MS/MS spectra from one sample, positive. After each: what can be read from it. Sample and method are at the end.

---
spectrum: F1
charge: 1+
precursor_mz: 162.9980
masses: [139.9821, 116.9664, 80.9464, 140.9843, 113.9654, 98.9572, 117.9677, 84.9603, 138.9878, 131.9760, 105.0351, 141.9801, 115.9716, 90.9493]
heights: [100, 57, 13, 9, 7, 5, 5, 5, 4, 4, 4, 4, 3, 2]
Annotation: Reads as inorganic or metal-containing ion. Confidence 0.80. Retention 218 s.

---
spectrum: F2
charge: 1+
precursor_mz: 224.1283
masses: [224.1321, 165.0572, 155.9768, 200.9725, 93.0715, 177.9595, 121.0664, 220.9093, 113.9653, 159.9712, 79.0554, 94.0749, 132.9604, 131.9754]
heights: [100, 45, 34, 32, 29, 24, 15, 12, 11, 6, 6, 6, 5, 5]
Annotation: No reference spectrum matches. Formula: undetermined. Small ions: 79.0554 C6H7+. Retention 218 s.

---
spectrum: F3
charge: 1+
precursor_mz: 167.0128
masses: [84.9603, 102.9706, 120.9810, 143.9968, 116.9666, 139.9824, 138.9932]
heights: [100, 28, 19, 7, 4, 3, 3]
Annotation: Reads as inorganic or metal-containing ion. Confidence 0.80. Retention 218 s.

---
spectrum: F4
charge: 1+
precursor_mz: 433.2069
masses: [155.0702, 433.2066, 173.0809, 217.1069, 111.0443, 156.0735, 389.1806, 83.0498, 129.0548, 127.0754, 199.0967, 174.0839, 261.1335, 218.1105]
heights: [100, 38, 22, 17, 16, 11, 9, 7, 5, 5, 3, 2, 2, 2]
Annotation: Tentatively 1,4,7,14,17,20-hexaoxacyclohexacosane-8,13,21,26-tetrone, O=C1CCCCC(=O)OCCOCCOC(=O)CCCCC(=O)OCCOCCO1 (C20H32O10, [M+H]+). Confidence 0.67. Retention 219 s.
Structure candidates for C20H32O10 [M+H]+, most likely first: 0.67 1,4,7,14,17,20-hexaoxacyclohexacosane-8,13,21,26-tetrone, O=C1CCCCC(=O)OCCOCCOC(=O)CCCCC(=O)OCCOCCO1; 0.33 none of these
Annotated peaks: 433.2066 = C20H33O10+ precursor; 389.1806 = C18H29O9+ (C2H4O lost); 217.1069 = C10H17O5+; 173.0809 = C8H13O4+; 155.0702 = C8H11O3+; 129.0548 = C6H9O3+; 127.0754 = C7H11O2+; 111.0443 = C6H7O2+; 83.0498 = C5H7O+

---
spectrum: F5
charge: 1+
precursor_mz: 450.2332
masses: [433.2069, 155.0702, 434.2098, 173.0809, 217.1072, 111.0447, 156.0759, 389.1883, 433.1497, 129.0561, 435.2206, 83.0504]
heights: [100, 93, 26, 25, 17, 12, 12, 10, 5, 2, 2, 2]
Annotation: Likely 1,4,7,14,17,20-hexaoxacyclohexacosane-8,13,21,26-tetrone, O=C1CCCCC(=O)OCCOCCOC(=O)CCCCC(=O)OCCOCCO1 (C20H32O10, [M+NH4]+). Likely class: Carboxylic acids and derivatives. Confidence 0.74. Retention 219 s.
Structure candidates for C20H32O10 [M+NH4]+, most likely first: 0.74 1,4,7,14,17,20-hexaoxacyclohexacosane-8,13,21,26-tetrone, O=C1CCCCC(=O)OCCOCCOC(=O)CCCCC(=O)OCCOCCO1; 0.26 none of these
Annotated peaks: 433.2069 = C20H33O10+ (NH3 lost); 217.1072 = C10H17O5+; 173.0809 = C8H13O4+; 155.0702 = C8H11O3+; 111.0447 = C6H7O2+

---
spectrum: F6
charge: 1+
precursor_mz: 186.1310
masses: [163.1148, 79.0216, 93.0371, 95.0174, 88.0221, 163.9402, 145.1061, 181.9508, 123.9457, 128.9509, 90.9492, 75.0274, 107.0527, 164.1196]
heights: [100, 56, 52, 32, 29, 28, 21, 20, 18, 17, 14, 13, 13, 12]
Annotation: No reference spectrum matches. Formula: undetermined. Retention 220 s.

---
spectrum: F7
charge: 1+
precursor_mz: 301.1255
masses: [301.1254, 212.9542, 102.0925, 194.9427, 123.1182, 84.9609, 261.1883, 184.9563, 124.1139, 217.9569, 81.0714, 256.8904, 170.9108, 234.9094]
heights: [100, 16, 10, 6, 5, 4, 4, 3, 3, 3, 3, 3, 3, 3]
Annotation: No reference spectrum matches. Formula: undetermined. Small ions: 123.1182 C9H15+. Retention 221 s.

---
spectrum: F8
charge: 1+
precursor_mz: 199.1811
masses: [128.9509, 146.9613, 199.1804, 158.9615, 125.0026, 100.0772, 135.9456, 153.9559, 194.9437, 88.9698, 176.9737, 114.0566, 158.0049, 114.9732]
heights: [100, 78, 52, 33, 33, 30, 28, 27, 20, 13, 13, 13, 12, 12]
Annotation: Tentative composition C11H23N2O+. This spectrum alone may not be enough to confirm it. Some main peaks are unassigned, so the spectrum may be mixed. Retention 222 s.

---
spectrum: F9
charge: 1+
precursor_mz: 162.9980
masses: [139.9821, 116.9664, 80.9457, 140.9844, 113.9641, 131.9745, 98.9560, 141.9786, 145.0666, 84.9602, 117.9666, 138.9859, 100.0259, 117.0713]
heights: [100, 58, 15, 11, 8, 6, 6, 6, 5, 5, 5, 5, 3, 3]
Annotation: Reads as inorganic or metal-containing ion. Confidence 0.80. Retention 223 s.

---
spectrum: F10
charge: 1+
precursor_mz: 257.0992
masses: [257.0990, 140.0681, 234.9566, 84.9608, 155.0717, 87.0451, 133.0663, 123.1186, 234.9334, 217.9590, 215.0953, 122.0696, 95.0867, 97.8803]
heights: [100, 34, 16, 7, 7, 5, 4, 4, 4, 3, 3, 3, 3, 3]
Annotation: Ion formula C10H18NaO6+; adduct and structure open. This ion alone may not settle the call. Retention 224 s.

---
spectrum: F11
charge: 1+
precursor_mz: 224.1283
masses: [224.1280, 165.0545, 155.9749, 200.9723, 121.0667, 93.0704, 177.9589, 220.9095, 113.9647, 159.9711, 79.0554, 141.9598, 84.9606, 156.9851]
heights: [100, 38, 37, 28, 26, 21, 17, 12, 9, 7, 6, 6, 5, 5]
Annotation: Tentative composition C12H18NO3+. A better scan would help confirm this. Retention 224 s.

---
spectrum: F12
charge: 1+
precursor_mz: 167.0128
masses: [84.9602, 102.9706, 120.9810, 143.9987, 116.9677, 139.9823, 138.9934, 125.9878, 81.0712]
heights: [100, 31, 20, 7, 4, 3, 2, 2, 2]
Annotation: Reads as inorganic or metal-containing ion. Confidence 0.80. Retention 224 s.

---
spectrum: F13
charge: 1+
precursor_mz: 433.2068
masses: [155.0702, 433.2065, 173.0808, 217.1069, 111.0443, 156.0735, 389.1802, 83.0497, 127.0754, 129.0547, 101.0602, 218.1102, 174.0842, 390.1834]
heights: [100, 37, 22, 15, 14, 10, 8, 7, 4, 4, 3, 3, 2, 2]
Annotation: Tentatively 1,4,7,14,17,20-hexaoxacyclohexacosane-8,13,21,26-tetrone, O=C1CCCCC(=O)OCCOCCOC(=O)CCCCC(=O)OCCOCCO1 (C20H32O10, [M+H]+). Likely class: Carboxylic acids and derivatives. Confidence 0.67. Retention 225 s.
Structure candidates for C20H32O10 [M+H]+, most likely first: 0.67 1,4,7,14,17,20-hexaoxacyclohexacosane-8,13,21,26-tetrone, O=C1CCCCC(=O)OCCOCCOC(=O)CCCCC(=O)OCCOCCO1; 0.33 none of these
Annotated peaks: 433.2065 = C20H33O10+ precursor; 389.1802 = C18H29O9+ (C2H4O lost); 217.1069 = C10H17O5+; 173.0808 = C8H13O4+; 155.0702 = C8H11O3+; 127.0754 = C7H11O2+; 111.0443 = C6H7O2+; 83.0497 = C5H7O+

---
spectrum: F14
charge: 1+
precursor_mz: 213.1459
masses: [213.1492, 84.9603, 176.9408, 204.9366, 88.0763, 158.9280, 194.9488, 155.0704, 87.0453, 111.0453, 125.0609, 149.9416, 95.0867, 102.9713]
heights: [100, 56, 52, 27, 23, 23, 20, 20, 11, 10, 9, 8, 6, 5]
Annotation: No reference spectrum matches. Formula: undetermined. Retention 225 s.

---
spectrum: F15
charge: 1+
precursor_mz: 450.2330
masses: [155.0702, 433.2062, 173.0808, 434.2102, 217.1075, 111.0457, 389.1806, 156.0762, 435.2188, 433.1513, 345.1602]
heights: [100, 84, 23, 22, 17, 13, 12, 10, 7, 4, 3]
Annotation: Likely 1,4,7,14,17,20-hexaoxacyclohexacosane-8,13,21,26-tetrone, O=C1CCCCC(=O)OCCOCCOC(=O)CCCCC(=O)OCCOCCO1 (C20H32O10, [M+NH4]+). Likely class: Carboxylic acids and derivatives. Confidence 0.74. Retention 225 s.
Structure candidates for C20H32O10 [M+NH4]+, most likely first: 0.74 1,4,7,14,17,20-hexaoxacyclohexacosane-8,13,21,26-tetrone, O=C1CCCCC(=O)OCCOCCOC(=O)CCCCC(=O)OCCOCCO1; 0.26 none of these
Annotated peaks: 433.2062 = C20H33O10+ (NH3 lost); 389.1806 = C18H29O9+ (C2H7NO lost); 217.1075 = C10H17O5+; 173.0808 = C8H13O4+; 155.0702 = C8H11O3+

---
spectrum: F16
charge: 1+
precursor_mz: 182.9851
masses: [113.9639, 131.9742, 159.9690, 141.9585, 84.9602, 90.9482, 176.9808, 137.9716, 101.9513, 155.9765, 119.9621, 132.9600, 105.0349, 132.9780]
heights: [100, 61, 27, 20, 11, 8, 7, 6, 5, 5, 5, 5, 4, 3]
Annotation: Reads as inorganic or metal-containing ion. Confidence 0.80. Retention 227 s.

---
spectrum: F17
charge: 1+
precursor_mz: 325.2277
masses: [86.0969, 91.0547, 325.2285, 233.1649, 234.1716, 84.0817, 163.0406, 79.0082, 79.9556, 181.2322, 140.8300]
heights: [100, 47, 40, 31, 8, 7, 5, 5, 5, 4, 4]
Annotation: Likely Denatonium, CC[N+](CC)(CC(=O)Nc1c(C)cccc1C)Cc1ccccc1 (C21H29N2O, [M]+). Likely class: Carboxylic acids and derivatives. Confidence 0.90. Retention 227 s.
Structure candidates for C21H29N2O [M]+, most likely first: 0.90 Denatonium, CC[N+](CC)(CC(=O)Nc1c(C)cccc1C)Cc1ccccc1; 0.10 none of these
Annotated peaks: 325.2285 = C21H29N2O+ precursor; 233.1649 = C14H21N2O+ (C7H8 lost); 91.0547 = C7H7+ benzyl/tropylium; 86.0969 = C5H12N+; 84.0817 = C5H10N+

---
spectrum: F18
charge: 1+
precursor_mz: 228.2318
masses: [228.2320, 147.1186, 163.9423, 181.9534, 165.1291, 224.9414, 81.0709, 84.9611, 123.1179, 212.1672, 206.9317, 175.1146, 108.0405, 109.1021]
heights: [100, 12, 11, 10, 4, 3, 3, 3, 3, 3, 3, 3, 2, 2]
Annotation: Ion formula C14H30NO+; adduct and structure open. A better scan would help confirm this. Retention 227 s.

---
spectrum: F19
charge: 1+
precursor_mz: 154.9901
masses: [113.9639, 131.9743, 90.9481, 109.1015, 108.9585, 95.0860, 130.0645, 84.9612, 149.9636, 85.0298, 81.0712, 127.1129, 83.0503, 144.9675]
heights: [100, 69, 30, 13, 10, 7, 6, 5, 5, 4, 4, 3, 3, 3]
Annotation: Reads as iron adduct ion (FeC4H7N2O+). Confidence 0.92. Retention 228 s.

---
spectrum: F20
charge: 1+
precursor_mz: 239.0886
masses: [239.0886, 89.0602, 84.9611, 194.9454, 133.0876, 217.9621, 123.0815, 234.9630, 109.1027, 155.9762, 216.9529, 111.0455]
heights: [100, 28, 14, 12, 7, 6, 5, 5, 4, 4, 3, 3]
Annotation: Ion formula C10H16NaO5+; adduct and structure open. This ion alone may not settle the call. Retention 228 s.

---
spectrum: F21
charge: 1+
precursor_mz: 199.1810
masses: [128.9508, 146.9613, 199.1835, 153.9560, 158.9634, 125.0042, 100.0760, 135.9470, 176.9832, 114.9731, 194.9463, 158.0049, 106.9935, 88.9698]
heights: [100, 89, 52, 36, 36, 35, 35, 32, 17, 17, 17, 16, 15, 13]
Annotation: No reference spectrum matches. Formula: undetermined. Retention 228 s.

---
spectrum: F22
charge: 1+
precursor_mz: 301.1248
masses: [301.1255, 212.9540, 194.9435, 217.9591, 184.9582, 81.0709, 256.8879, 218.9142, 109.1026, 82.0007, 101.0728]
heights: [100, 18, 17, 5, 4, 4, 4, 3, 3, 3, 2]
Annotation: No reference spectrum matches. Formula: undetermined. Small ions: 109.1026 C8H13+, 81.0709 C6H9+. Retention 228 s.

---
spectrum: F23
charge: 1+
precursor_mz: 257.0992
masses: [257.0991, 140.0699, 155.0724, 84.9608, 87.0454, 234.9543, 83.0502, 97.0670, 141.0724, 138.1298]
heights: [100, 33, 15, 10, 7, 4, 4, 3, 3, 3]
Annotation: Ion formula C10H18NaO6+; adduct and structure open. This ion alone may not settle the call. Retention 229 s.

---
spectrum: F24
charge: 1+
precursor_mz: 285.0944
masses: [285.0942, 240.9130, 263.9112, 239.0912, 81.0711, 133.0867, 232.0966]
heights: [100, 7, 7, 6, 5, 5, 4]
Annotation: Ion formula C11H18NaO7+; adduct and structure open. This ion alone may not settle the call. Confidence 0.90. Retention 229 s.
Annotated peaks: 285.0942 = C11H18NaO7+ precursor; 239.0912 = C10H16NaO5+ (CH2O2 lost); 133.0867 = C6H13O3+; 81.0711 = C6H9+

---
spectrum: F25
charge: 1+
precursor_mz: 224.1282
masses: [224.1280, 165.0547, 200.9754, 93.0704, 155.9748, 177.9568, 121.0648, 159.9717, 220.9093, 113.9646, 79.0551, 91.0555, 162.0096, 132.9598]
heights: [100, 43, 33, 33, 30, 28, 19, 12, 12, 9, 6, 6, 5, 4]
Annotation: Tentative composition C12H18NO3+. A better scan would help confirm this. Retention 229 s.

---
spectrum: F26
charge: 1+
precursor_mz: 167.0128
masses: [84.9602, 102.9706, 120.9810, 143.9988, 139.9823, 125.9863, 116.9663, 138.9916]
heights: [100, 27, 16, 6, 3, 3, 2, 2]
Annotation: Reads as inorganic or metal-containing ion. Confidence 0.80. Retention 230 s.

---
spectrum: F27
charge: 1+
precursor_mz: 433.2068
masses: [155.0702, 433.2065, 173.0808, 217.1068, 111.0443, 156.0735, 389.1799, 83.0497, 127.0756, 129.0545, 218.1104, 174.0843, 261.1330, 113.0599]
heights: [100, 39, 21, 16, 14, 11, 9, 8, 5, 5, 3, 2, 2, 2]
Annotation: Tentatively 1,4,7,14,17,20-hexaoxacyclohexacosane-8,13,21,26-tetrone, O=C1CCCCC(=O)OCCOCCOC(=O)CCCCC(=O)OCCOCCO1 (C20H32O10, [M+H]+). Confidence 0.67. Retention 231 s.
Structure candidates for C20H32O10 [M+H]+, most likely first: 0.67 1,4,7,14,17,20-hexaoxacyclohexacosane-8,13,21,26-tetrone, O=C1CCCCC(=O)OCCOCCOC(=O)CCCCC(=O)OCCOCCO1; 0.33 none of these
Annotated peaks: 433.2065 = C20H33O10+ precursor; 389.1799 = C18H29O9+ (C2H4O lost); 217.1068 = C10H17O5+; 173.0808 = C8H13O4+; 155.0702 = C8H11O3+; 129.0545 = C6H9O3+; 127.0756 = C7H11O2+; 111.0443 = C6H7O2+; 83.0497 = C5H7O+

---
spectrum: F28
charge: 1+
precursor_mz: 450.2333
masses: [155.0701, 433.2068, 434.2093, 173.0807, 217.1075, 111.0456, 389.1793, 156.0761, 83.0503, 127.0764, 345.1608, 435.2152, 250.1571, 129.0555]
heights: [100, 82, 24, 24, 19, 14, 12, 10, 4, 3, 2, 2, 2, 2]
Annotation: Likely 1,4,7,14,17,20-hexaoxacyclohexacosane-8,13,21,26-tetrone, O=C1CCCCC(=O)OCCOCCOC(=O)CCCCC(=O)OCCOCCO1 (C20H32O10, [M+NH4]+). Likely class: Carboxylic acids and derivatives. Confidence 0.74. Retention 231 s.
Structure candidates for C20H32O10 [M+NH4]+, most likely first: 0.74 1,4,7,14,17,20-hexaoxacyclohexacosane-8,13,21,26-tetrone, O=C1CCCCC(=O)OCCOCCOC(=O)CCCCC(=O)OCCOCCO1; 0.26 none of these
Annotated peaks: 433.2068 = C20H33O10+ (NH3 lost); 217.1075 = C10H17O5+; 173.0807 = C8H13O4+; 155.0701 = C8H11O3+

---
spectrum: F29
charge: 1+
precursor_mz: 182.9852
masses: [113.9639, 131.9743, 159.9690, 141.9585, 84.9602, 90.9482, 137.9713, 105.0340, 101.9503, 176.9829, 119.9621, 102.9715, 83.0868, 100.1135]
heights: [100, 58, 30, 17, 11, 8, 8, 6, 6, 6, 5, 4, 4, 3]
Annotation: Reads as inorganic or metal-containing ion. Confidence 0.80. Retention 232 s.

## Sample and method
Organism: Homo sapiens
MS platform: Q Exactive
Study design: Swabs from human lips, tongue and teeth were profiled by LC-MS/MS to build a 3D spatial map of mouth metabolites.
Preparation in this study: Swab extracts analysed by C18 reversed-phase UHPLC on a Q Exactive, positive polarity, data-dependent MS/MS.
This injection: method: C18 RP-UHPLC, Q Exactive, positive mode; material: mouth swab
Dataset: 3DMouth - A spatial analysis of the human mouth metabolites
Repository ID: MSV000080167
